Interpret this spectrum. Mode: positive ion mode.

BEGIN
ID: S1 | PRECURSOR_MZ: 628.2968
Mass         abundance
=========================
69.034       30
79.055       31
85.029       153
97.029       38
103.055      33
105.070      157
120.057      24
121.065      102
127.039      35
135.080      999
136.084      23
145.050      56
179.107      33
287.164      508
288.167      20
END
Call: Fragments with one fitting formula: 145.050 C6H9O4+, 135.080 C9H11O+, 121.065 C8H9O+, 105.070 C8H9+, 85.029 C4H5O2+. CE 27.5.

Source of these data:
Organism listed for the study: Stemona japonica
Mass spectrometer: Q Exactive
Title: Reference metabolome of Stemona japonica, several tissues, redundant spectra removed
